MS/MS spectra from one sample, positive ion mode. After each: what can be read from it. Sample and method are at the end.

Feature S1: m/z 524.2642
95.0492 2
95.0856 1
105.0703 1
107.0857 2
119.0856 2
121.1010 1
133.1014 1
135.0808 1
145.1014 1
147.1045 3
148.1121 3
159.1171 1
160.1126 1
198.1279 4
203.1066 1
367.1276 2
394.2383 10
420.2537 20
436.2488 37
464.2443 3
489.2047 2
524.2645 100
Tentative composition C30H38NO7+. Confidence 0.69. It comes off at 452 s.
Peaks:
- 524.2645: precursor
- 464.2443: C28H34NO5+ (loss of C2H4O2)
- 436.2488: C27H34NO4+ (loss of C3H4O3)
- 420.2537: C27H34NO3+
- 394.2383: C25H32NO3+
- 198.1279: C14H16N+
- 148.1121: C10H14N+
- 119.0856: C9H11+
- 107.0857: C8H11+
- 95.0492: C6H7O+

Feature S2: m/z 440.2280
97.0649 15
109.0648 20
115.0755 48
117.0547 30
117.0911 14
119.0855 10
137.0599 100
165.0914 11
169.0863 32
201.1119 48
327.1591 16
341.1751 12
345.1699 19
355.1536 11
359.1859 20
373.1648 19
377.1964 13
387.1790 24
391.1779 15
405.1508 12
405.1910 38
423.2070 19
Likely formula C22H30O8 ([M+NH4]+, ion C22H34NO8+). Confidence 0.89. It comes off at 432 s.
Peaks:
- 405.1910: C22H29O7+ (loss of H2O + NH3)
- 377.1964: C21H29O6+ (loss of CH5NO2)
- 373.1648: C21H25O6+ (loss of CH9NO2)
- 359.1859: C21H27O5+ (loss of CH7NO3)
- 355.1536: C21H23O5+ (loss of CH11NO3)
- 345.1699: C20H25O5+ (loss of C2H9NO3)
- 341.1751: C21H25O4+ (loss of CH9NO4)
- 327.1591: C20H23O4+
- 201.1119: C10H17O4+
- 169.0863: C9H13O3+
- 165.0914: C10H13O2+
- 137.0599: C8H9O2+
- 119.0855: C9H11+
- 117.0911: C6H13O2+
- 117.0547: C5H9O3+
- 115.0755: C6H11O2+
- 109.0648: C7H9O+
- 97.0649: C6H9O+

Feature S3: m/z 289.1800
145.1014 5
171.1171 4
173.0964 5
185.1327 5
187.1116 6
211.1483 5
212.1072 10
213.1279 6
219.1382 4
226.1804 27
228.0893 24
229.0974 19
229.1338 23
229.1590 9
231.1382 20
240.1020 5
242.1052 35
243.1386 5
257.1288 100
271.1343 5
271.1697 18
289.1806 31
Composition C18H25O3+; not identified further. This scan alone may not settle the call. Much of the strong signal is not assigned to this ion. It comes off at 431 s.

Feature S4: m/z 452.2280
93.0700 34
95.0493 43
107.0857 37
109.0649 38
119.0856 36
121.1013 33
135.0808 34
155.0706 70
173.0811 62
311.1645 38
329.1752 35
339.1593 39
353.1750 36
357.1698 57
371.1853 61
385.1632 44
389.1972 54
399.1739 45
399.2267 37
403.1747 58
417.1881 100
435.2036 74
Composition C23H34NO8+; not identified further. Confidence 1.00. It comes off at 458 s.
Peaks:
- 403.1747: C22H27O7+ (loss of CH7NO)
- 399.2267: C20H33NO7+•
- 389.1972: C22H29O6+ (loss of CH5NO2)
- 371.1853: C22H27O5+ (loss of CH7NO3)
- 357.1698: C21H25O5+ (loss of C2H9NO3)
- 353.1750: C22H25O4+ (loss of CH9NO4)
- 339.1593: C21H23O4+
- 329.1752: C20H25O4+
- 311.1645: C20H23O3+
- 173.0811: C8H13O4+
- 155.0706: C8H11O3+
- 135.0808: C9H11O+
- 121.1013: C9H13+
- 119.0856: C9H11+
- 109.0649: C7H9O+
- 107.0857: C8H11+
- 95.0493: C6H7O+
- 93.0700: C7H9+

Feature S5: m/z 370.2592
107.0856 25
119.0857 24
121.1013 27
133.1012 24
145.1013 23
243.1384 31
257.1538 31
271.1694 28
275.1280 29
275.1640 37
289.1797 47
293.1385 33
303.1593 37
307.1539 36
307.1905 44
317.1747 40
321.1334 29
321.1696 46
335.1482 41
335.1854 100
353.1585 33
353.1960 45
Likely formula C20H32O5 ([M+NH4]+, ion C20H36NO5+). Much of the strong signal is not assigned to this ion. It comes off at 469 s.

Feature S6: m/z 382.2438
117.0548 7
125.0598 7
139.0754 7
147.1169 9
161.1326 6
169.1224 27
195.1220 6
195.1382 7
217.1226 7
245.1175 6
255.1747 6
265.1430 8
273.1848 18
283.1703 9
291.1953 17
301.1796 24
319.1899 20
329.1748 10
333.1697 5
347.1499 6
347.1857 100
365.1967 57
Composition C17H36NO8+; not identified further. This scan alone may not settle the call. Much of the strong signal is not assigned to this ion. It comes off at 476 s.

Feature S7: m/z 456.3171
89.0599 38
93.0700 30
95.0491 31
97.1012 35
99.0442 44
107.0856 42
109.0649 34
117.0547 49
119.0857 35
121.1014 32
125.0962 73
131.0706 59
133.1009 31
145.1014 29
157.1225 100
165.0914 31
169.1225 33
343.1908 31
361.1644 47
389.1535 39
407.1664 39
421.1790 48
Likely formula C21H42O9 ([M+NH4]+, ion C21H46NO9+). Class: Fatty Acyls. This scan alone may not settle the call. Confidence 0.93. It comes off at 467 s.
Peaks:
- 169.1225: C10H17O2+
- 165.0914: C10H13O2+
- 157.1225: C9H17O2+
- 145.1014: C11H13+
- 133.1009: C10H13+
- 131.0706: C6H11O3+
- 125.0962: C8H13O+
- 121.1014: C9H13+
- 119.0857: C9H11+
- 117.0547: C5H9O3+
- 109.0649: C7H9O+
- 107.0856: C8H11+
- 99.0442: C5H7O2+
- 97.1012: C7H13+
- 95.0491: C6H7O+
- 93.0700: C7H9+
- 89.0599: C4H9O2+

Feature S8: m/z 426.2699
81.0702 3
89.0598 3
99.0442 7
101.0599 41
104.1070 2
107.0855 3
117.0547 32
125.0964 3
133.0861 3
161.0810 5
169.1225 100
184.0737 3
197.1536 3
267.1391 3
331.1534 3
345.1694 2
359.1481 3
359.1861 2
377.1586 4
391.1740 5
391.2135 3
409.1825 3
Likely formula C19H36O9 ([M+NH4]+, ion C19H40NO9+). Confidence 0.90. It comes off at 477 s.
Peaks:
- 169.1225: C10H17O2+
- 161.0810: C7H13O4+
- 117.0547: C5H9O3+
- 101.0599: C5H9O2+
- 99.0442: C5H7O2+

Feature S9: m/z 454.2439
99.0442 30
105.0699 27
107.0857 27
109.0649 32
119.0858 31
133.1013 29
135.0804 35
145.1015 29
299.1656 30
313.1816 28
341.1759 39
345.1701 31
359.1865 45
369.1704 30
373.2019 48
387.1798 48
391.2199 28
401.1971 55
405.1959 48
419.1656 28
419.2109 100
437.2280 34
Composition C23H36NO8+; not identified further. Class: Prenol lipids. Confidence 1.00. It comes off at 465 s.
Peaks:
- 401.1971: C23H29O6+ (loss of 2 H2O + NH3)
- 387.1798: C22H27O6+ (loss of CH9NO2)
- 373.2019: C22H29O5+ (loss of CH7NO3)
- 369.1704: C22H25O5+ (loss of CH11NO3)
- 359.1865: C21H27O5+ (loss of C2H9NO3)
- 345.1701: C20H25O5+
- 341.1759: C21H25O4+
- 145.1015: C11H13+
- 135.0804: C9H11O+
- 133.1013: C10H13+
- 119.0858: C9H11+
- 109.0649: C7H9O+
- 107.0857: C8H11+
- 105.0699: C8H9+
- 99.0442: C5H7O2+

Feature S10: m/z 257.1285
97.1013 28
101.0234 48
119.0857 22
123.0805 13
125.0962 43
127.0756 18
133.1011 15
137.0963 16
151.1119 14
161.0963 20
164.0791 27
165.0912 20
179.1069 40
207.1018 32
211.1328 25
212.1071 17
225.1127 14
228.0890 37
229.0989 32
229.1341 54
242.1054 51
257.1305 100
Mass differences fit CO to 229.1341, CH3NO to 212.1071. Low-mass fragments fit 165.0912 C10H13O2+, 151.1119 C10H15O+, 137.0963 C9H13O+, 133.1011 C10H13+, 127.0756 C7H11O2+, 125.0962 C8H13O+, 123.0805 C8H11O+, 119.0857 C9H11+, 97.1013 C7H13+. Formula: undetermined. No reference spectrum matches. It comes off at 433 s.

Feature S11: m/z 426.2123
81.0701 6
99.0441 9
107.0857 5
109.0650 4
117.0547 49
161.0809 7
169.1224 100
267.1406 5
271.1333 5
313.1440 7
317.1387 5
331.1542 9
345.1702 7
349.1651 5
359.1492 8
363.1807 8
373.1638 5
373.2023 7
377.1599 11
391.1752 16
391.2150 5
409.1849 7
Likely formula C21H28O8 ([M+NH4]+, ion C21H32NO8+). Confidence 0.86. It comes off at 450 s.
Peaks:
- 409.1849: C21H29O8+ (loss of NH3)
- 391.1752: C21H27O7+ (loss of H2O + NH3)
- 377.1599: C20H25O7+ (loss of CH7NO)
- 363.1807: C20H27O6+ (loss of CH5NO2)
- 359.1492: C20H23O6+ (loss of CH9NO2)
- 349.1651: C19H25O6+ (loss of C2H7NO2)
- 345.1702: C20H25O5+ (loss of CH7NO3)
- 331.1542: C19H23O5+ (loss of C2H9NO3)
- 317.1387: C18H21O5+
- 313.1440: C19H21O4+
- 169.1224: C10H17O2+
- 161.0809: C7H13O4+
- 117.0547: C5H9O3+
- 109.0650: C7H9O+
- 107.0857: C8H11+
- 99.0441: C5H7O2+
- 81.0701: C6H9+

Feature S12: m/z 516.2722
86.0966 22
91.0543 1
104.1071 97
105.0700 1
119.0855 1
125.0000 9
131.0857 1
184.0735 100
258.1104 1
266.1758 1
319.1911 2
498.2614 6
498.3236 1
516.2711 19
Tentatively the lipid LPC 17:5;O (C25H42NO8P, [M+H]+). Confidence 0.75. It comes off at 440 s.
Peaks:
- 516.2711: precursor
- 498.2614: C25H41NO7P+ (loss of H2O)
- 184.0735: C5H15NO4P+
- 125.0000: C2H6O4P+
- 104.1071: C5H14NO+
- 86.0966: C5H12N+

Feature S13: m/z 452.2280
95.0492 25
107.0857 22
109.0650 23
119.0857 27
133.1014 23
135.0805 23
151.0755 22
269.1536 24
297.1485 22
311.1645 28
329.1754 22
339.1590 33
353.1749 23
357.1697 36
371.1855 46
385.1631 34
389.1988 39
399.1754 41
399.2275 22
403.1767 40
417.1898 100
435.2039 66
Likely formula C23H30O8 ([M+NH4]+, ion C23H34NO8+). Confidence 0.93. It comes off at 444 s.
Peaks:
- 403.1767: C22H27O7+ (loss of CH7NO)
- 371.1855: C22H27O5+ (loss of CH7NO3)
- 357.1697: C21H25O5+ (loss of C2H9NO3)
- 353.1749: C22H25O4+ (loss of CH9NO4)
- 339.1590: C21H23O4+
- 329.1754: C20H25O4+
- 311.1645: C20H23O3+
- 269.1536: C18H21O2+
- 151.0755: C9H11O2+
- 135.0805: C9H11O+
- 133.1014: C10H13+
- 119.0857: C9H11+
- 109.0650: C7H9O+
- 107.0857: C8H11+
- 95.0492: C6H7O+

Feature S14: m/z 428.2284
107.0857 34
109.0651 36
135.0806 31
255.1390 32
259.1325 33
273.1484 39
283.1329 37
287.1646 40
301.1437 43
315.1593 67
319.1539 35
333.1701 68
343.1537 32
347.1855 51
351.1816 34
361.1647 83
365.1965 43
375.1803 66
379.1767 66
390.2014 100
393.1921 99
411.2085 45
Likely formula C21H30O8 ([M+NH4]+, ion C21H34NO8+). Confidence 0.92. It comes off at 461 s.
Peaks:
- 393.1921: C21H29O7+ (loss of H2O + NH3)
- 375.1803: C21H27O6+ (loss of 2 H2O + NH3)
- 365.1965: C20H29O6+ (loss of CH5NO2)
- 361.1647: C20H25O6+ (loss of CH9NO2)
- 351.1816: C19H27O6+ (loss of C2H7NO2)
- 347.1855: C20H27O5+ (loss of CH7NO3)
- 343.1537: C20H23O5+ (loss of CH11NO3)
- 333.1701: C19H25O5+ (loss of C2H9NO3)
- 319.1539: C18H23O5+
- 315.1593: C19H23O4+
- 301.1437: C18H21O4+
- 287.1646: C18H23O3+
- 283.1329: C18H19O3+
- 135.0806: C9H11O+
- 109.0651: C7H9O+
- 107.0857: C8H11+

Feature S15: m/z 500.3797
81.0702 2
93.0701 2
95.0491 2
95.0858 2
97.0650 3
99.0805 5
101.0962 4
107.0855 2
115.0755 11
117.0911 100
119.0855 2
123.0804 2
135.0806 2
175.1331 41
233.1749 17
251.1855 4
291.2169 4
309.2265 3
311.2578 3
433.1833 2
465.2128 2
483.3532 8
Likely PPG (8), CC(O)COC(C)COC(C)COC(C)COC(C)COC(C)COC(C)COC(C)CO (C24H50O9, [M+NH4]+). Class: Organooxygen compounds. Confidence 0.75. It comes off at 456 s.
Possible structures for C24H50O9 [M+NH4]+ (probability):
- PPG (8), CC(O)COC(C)COC(C)COC(C)COC(C)COC(C)COC(C)COC(C)CO (0.75)
- OCCCOCCCOCCCOCCCOCCCOCCCOCCCOCCCO (0.05)
- CC(O)COC(C)COC(C)COC(C)COCC(C)OCC(C)OCC(C)OCC(C)O (0.04)
- other (0.16)
Peaks:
- 483.3532: C24H51O9+ (loss of NH3)
- 233.1749: C12H25O4+
- 175.1331: C9H19O3+
- 117.0911: C6H13O2+
- 115.0755: C6H11O2+
- 99.0805: C6H11O+

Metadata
Source given for the study: Ocean Environmental Samples
Acquired on: Q Exactive
Run details: method: Q Exactive
Dataset: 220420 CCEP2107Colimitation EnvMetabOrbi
